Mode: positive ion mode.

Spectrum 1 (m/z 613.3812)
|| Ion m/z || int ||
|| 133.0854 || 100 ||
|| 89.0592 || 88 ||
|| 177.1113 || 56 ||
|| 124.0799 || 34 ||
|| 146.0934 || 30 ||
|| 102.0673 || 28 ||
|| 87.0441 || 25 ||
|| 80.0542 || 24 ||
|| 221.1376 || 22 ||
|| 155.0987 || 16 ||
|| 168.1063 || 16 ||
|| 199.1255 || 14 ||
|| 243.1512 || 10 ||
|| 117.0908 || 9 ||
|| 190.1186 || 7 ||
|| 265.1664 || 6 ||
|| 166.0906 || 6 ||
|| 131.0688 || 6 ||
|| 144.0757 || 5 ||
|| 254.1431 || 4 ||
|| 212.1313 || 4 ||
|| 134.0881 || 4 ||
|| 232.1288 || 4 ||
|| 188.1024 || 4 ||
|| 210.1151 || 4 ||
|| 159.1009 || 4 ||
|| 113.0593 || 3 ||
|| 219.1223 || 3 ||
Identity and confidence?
Small ions: 117.0908 C6H13O2+, 89.0592 C4H9O2+, 87.0441 C4H7O2+. Commonly read as 89.0592 (polyethylene glycol unit), though other structures fit. tR 286 s.

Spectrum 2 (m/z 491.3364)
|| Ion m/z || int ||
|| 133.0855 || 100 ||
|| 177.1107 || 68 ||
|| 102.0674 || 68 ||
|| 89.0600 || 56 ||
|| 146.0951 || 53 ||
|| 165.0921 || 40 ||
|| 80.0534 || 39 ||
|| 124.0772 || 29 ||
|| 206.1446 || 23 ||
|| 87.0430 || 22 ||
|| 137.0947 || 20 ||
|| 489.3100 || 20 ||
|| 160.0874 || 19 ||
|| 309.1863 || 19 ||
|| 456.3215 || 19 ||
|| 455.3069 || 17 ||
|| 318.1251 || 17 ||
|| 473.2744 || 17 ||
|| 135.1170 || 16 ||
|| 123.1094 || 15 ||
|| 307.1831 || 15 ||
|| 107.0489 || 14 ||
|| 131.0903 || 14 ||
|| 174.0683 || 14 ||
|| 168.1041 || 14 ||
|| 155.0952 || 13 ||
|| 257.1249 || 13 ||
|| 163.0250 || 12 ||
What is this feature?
Ion formula probably C29H47O6+. tR 287 s.

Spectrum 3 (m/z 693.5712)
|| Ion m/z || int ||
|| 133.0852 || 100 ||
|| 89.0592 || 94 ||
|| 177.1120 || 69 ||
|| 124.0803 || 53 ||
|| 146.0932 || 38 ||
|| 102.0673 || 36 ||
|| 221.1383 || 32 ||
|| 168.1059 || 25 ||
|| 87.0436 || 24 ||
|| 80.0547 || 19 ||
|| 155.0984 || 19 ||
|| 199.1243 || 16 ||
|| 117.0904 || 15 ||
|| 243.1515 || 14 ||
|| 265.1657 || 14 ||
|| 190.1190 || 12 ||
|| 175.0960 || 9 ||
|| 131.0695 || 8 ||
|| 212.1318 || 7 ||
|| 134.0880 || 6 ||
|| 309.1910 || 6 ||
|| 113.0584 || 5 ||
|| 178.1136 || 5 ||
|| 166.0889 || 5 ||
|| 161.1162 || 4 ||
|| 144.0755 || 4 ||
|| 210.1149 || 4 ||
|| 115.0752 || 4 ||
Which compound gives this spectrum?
Small ions: 89.0592 C4H9O2+, 87.0436 C4H7O2+. Commonly read as 89.0592 (polyethylene glycol unit), though other structures fit. tR 288 s.

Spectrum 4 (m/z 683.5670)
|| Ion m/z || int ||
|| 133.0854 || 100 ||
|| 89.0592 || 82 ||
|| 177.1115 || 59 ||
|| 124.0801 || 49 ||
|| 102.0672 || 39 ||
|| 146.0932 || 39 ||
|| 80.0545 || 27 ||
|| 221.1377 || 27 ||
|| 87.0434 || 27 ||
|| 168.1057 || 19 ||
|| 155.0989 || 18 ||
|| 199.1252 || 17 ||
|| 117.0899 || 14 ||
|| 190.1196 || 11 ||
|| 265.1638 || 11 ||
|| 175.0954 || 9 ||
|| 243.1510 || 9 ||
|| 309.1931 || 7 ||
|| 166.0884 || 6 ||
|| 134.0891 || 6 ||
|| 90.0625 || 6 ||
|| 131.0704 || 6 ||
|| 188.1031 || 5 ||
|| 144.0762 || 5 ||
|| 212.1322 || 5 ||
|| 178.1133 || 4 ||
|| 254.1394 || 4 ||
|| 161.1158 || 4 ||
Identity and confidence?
Small ions: 89.0592 C4H9O2+, 87.0434 C4H7O2+. Commonly read as 89.0592 (polyethylene glycol unit), though other structures fit. tR 288 s.

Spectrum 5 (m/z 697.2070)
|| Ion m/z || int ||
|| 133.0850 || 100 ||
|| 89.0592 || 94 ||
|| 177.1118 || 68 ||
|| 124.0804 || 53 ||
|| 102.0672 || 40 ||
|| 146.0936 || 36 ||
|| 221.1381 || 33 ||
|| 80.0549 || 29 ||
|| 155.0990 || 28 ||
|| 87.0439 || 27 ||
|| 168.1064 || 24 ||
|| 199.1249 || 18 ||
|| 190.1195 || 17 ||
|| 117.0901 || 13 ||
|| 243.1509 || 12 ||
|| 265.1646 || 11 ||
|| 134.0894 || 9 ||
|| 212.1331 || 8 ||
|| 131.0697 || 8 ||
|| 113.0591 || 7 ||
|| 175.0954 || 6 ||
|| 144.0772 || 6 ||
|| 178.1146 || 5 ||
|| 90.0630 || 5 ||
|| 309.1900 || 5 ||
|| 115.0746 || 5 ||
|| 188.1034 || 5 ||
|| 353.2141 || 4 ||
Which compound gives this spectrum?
Small ions: 89.0592 C4H9O2+, 87.0439 C4H7O2+. Commonly read as 89.0592 (polyethylene glycol unit), though other structures fit. tR 289 s.

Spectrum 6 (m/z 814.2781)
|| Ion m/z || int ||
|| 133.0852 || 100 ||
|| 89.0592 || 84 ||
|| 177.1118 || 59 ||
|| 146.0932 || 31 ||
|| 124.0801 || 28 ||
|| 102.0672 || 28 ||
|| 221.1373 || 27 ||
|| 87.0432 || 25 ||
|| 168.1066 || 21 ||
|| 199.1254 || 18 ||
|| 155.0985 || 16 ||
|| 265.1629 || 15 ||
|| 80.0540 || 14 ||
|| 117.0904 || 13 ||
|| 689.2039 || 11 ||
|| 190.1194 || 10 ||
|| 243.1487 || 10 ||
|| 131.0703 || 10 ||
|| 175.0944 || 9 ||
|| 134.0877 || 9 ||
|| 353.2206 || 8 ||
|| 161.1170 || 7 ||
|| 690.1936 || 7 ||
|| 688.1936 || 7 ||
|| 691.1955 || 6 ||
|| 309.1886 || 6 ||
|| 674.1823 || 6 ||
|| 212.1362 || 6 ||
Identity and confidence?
Small ions: 161.1170 C8H17O3+, 89.0592 C4H9O2+, 87.0432 C4H7O2+. Commonly read as 89.0592 (polyethylene glycol unit), though other structures fit. tR 290 s.

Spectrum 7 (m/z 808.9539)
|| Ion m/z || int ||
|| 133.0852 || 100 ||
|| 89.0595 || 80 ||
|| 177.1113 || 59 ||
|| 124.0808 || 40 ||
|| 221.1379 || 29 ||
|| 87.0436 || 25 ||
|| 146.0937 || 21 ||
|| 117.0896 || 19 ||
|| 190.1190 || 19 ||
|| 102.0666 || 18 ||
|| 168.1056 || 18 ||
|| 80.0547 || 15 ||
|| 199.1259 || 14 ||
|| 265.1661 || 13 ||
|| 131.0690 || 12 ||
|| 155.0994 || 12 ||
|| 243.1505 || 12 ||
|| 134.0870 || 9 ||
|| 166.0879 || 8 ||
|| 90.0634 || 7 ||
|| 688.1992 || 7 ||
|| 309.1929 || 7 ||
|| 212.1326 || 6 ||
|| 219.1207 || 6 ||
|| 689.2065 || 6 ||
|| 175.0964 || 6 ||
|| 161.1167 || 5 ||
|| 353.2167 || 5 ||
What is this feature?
Small ions: 161.1167 C8H17O3+, 89.0595 C4H9O2+, 87.0436 C4H7O2+. Commonly read as 89.0595 (polyethylene glycol unit), though other structures fit. tR 290 s.

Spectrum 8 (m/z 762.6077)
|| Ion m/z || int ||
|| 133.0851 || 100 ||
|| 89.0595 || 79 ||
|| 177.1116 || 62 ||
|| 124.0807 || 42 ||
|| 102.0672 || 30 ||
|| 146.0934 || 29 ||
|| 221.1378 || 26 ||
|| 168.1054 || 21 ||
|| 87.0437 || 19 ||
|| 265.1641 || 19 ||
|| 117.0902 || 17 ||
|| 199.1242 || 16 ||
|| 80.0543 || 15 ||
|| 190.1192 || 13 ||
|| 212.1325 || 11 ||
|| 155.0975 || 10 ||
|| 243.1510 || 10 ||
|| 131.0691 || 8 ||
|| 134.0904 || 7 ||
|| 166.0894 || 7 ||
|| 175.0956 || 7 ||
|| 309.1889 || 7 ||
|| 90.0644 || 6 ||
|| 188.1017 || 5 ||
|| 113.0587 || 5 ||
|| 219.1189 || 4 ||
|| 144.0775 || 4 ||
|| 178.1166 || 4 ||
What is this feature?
Small ions: 89.0595 C4H9O2+, 87.0437 C4H7O2+. Commonly read as 89.0595 (polyethylene glycol unit), though other structures fit. tR 290 s.

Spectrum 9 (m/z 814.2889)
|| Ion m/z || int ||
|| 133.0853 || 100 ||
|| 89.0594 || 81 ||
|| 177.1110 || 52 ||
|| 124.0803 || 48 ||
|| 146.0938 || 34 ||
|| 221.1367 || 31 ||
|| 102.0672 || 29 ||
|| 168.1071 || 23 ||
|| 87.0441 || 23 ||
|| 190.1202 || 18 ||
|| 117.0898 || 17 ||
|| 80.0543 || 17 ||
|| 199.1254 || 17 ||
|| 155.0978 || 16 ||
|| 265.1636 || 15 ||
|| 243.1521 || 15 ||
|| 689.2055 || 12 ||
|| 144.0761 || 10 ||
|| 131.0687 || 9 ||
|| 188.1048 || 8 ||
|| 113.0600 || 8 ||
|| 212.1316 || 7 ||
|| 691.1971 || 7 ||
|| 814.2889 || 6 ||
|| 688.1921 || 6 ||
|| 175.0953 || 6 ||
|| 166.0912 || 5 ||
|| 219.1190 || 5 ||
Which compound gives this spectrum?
Small ions: 113.0600 C6H9O2+, 89.0594 C4H9O2+, 87.0441 C4H7O2+. Commonly read as 89.0594 (polyethylene glycol unit), though other structures fit. tR 293 s.

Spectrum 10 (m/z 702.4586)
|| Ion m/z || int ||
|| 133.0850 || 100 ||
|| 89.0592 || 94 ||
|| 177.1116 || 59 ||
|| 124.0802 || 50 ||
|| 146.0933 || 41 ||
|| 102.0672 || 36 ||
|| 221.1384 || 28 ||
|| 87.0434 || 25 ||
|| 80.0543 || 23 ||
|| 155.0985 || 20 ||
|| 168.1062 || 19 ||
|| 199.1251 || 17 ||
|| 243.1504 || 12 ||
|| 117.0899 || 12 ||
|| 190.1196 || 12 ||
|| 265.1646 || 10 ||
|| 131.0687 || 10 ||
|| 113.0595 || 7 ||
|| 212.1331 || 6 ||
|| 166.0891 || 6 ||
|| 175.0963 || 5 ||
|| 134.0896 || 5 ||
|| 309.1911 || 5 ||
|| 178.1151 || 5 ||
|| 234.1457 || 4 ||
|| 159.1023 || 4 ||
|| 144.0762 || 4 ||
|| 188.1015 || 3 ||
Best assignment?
Small ions: 113.0595 C6H9O2+, 89.0592 C4H9O2+, 87.0434 C4H7O2+. Commonly read as 89.0592 (polyethylene glycol unit), though other structures fit. tR 293 s.

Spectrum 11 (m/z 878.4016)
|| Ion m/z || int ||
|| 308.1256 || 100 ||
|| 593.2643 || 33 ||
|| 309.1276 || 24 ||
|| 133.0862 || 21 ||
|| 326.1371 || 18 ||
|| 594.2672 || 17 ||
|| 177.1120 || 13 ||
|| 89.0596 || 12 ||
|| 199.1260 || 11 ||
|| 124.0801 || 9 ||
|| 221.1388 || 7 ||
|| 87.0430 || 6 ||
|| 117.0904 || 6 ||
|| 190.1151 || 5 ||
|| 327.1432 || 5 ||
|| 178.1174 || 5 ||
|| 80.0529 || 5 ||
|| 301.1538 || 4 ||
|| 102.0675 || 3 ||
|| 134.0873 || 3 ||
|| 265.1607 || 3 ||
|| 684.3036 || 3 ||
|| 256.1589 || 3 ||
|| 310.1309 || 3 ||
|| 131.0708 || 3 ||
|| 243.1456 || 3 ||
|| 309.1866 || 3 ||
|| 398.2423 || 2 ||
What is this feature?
Small ions: 89.0596 C4H9O2+, 87.0430 C4H7O2+. tR 296 s.

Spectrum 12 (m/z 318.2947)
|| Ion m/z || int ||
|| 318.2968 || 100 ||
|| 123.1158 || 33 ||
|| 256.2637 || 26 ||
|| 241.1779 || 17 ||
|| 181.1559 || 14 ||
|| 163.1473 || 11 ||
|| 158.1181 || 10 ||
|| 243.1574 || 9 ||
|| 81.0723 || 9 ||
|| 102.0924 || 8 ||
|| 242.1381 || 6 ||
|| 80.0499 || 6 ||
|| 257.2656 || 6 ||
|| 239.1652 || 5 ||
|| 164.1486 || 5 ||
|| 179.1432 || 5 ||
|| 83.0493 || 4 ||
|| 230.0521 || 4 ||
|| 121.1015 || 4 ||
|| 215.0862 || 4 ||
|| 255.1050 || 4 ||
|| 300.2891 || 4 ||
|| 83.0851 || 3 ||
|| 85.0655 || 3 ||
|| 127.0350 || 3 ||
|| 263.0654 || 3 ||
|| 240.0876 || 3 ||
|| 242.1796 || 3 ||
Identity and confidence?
Small ions: 83.0851 C6H11+, 83.0493 C5H7O+, 80.0499 C5H6N+. tR 301 s.

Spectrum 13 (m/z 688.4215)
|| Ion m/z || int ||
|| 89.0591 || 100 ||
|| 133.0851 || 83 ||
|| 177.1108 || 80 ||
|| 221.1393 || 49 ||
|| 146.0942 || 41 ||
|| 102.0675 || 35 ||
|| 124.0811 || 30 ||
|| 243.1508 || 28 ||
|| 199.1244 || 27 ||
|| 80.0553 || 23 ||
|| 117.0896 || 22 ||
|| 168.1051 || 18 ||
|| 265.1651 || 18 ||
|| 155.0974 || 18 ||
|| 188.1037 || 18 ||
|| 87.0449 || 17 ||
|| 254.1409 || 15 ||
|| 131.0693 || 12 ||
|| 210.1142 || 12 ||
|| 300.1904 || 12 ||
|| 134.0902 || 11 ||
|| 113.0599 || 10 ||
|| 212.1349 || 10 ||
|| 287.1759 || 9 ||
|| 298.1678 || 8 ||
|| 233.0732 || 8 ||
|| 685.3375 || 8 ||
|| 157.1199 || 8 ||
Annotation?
Small ions: 113.0599 C6H9O2+, 89.0591 C4H9O2+. Commonly read as 89.0591 (polyethylene glycol unit), though other structures fit. tR 302 s.

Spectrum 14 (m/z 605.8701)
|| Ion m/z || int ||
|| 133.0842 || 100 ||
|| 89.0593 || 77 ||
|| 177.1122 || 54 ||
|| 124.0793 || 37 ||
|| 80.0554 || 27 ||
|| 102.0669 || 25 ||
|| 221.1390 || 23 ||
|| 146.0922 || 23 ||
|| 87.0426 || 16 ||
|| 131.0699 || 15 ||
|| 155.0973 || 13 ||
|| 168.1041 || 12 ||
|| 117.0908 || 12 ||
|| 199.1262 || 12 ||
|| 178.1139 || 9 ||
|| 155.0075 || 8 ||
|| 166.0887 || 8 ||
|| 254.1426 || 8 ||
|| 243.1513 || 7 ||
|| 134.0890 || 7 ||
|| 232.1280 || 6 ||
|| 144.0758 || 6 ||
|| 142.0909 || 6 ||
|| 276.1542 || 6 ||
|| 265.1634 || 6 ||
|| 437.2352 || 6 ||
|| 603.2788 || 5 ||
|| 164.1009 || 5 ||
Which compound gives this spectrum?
Small ions: 144.0758 C5H10N3O2+, 117.0908 C6H13O2+, 89.0593 C4H9O2+. Commonly read as 89.0593 (polyethylene glycol unit), though other structures fit. tR 302 s.

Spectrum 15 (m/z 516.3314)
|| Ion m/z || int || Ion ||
|| 516.3325 || 100 || C30H46NO6+ (precursor) ||
|| 470.3260 || 53 || C29H44NO4+ loss of CH2O2 ||
|| 452.3169 || 24 ||  ||
|| 471.3289 || 16 ||  ||
|| 498.3200 || 10 || C30H44NO5+ loss of H2O ||
|| 453.3165 || 10 ||  ||
|| 454.3293 || 6 || C29H44NO3+ loss of CH2O3 ||
|| 472.3354 || 5 ||  ||
|| 133.0871 || 4 ||  ||
|| 499.3169 || 4 ||  ||
|| 177.1086 || 4 ||  ||
|| 253.1942 || 3 || C19H25+ ||
|| 424.3264 || 3 ||  ||
|| 408.3185 || 2 ||  ||
|| 124.0801 || 2 ||  ||
|| 194.1567 || 2 ||  ||
|| 406.3108 || 2 ||  ||
|| 455.3387 || 2 ||  ||
|| 221.1344 || 2 ||  ||
|| 87.0444 || 2 ||  ||
|| 384.2487 || 2 ||  ||
|| 453.2718 || 2 ||  ||
|| 136.0754 || 1 ||  ||
|| 236.1239 || 1 ||  ||
|| 272.7458 || 1 ||  ||
|| 232.1293 || 1 ||  ||
|| 452.2348 || 1 ||  ||
|| 197.1289 || 1 ||  ||
Identity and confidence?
Ion formula probably C30H46NO6+. tR 320 s.

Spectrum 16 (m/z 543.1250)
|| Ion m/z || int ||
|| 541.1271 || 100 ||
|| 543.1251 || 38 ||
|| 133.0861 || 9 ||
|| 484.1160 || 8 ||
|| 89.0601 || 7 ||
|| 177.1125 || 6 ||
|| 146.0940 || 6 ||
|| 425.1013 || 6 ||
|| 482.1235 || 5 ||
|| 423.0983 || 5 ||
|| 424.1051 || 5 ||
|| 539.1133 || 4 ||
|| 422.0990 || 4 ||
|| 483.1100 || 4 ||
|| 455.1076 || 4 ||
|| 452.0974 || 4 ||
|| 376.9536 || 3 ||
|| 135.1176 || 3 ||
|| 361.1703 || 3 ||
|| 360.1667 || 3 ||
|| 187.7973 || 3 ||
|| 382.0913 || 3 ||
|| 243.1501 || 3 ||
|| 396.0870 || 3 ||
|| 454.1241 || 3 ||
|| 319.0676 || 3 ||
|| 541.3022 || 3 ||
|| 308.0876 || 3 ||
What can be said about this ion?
Small ions: 89.0601 C4H9O2+. tR 328 s.

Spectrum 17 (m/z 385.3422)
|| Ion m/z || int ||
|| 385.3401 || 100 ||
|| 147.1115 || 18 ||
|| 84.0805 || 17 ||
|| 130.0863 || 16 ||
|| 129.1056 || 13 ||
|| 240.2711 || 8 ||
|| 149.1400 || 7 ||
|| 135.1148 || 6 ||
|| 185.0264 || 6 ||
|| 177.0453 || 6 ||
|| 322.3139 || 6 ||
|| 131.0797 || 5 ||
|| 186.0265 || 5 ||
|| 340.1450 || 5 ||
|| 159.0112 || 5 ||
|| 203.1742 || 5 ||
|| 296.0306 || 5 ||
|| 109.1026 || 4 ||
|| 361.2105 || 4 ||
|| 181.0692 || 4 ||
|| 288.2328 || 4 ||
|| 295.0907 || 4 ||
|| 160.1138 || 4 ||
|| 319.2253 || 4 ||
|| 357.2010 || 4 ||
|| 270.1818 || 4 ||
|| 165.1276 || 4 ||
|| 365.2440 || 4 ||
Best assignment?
[M+H]+ of C22H44N2O3; a weak lead is Lys-C16:0, CCCCCCCCCCCCCCCC(=O)NC(CCCCN)C(=O)O or something close to it. tR 348 s.

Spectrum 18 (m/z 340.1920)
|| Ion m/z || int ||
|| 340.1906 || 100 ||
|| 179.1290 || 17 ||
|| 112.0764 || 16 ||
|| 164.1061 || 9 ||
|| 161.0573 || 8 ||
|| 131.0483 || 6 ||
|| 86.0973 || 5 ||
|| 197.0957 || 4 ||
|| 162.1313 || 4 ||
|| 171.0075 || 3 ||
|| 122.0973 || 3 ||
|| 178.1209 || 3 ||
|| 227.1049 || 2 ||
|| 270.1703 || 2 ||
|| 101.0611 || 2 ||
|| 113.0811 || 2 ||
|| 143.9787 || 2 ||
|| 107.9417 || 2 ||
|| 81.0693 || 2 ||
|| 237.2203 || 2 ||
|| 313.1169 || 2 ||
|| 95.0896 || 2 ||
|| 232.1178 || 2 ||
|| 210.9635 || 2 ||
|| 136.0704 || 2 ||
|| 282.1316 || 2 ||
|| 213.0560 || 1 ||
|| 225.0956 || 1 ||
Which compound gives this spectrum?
Ion formula probably C21H26NO3+. tR 350 s.

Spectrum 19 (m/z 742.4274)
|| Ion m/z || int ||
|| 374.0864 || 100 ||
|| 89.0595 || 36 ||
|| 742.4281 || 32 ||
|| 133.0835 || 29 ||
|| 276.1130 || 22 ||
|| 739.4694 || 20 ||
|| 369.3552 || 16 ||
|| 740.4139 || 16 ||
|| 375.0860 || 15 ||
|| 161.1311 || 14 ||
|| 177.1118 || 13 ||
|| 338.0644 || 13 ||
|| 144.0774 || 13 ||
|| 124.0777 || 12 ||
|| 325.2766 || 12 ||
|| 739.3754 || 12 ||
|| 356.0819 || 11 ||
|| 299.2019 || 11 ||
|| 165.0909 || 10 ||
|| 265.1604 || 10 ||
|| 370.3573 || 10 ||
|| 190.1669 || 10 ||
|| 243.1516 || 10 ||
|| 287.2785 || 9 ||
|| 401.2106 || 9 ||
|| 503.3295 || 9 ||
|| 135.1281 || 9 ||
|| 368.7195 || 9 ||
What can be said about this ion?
Small ions: 165.0909 C10H13O2+, 161.1311 C12H17+, 89.0595 C4H9O2+. Commonly read as 89.0595 (polyethylene glycol unit), though other structures fit. tR 401 s.

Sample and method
Organism: Homo sapiens
Instrument: maXis impact HD
Material: stool (fecal swab)
Extract: 90% ethanol-water
Method: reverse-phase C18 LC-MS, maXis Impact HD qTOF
Title: American Gut Phase 1 - Metabolomics
Repository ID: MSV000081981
